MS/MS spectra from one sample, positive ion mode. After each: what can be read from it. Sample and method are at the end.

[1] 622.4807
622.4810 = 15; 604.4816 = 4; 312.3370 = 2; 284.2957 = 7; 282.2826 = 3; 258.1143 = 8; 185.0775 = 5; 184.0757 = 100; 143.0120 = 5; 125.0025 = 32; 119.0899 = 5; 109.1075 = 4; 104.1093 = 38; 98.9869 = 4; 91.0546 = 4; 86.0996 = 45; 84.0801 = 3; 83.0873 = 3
Composition C33H69NO7P+; not identified further. Class: Glycerophospholipids. Estimated probability 0.93. Observed at 4.3 min.
Peak formulas, by exact mass: 91.0546 = C7H7+ | 184.0757 = C12H10NO+ | 284.2957 = C18H38NO+ | 622.4810 = C33H69NO7P+ precursor

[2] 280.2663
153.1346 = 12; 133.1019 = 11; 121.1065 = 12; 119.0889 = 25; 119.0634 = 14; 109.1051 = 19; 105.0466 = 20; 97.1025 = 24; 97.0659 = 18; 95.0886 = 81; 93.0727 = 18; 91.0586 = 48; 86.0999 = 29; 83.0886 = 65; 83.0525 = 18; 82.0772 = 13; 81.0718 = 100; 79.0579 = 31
Fragments with one fitting formula: 97.1025 C7H13+, 97.0659 C6H9O+. Observed at 4.4 min.

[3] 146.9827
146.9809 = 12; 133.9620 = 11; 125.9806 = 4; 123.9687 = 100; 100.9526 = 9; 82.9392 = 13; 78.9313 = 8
Likely inorganic or metal-containing ion. This scan alone may not settle the call. Estimated probability 0.76. Observed at 4.4 min.

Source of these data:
Organism or sample type: Mus musculus
Instrument: maXis
Material: ear tissue
Title: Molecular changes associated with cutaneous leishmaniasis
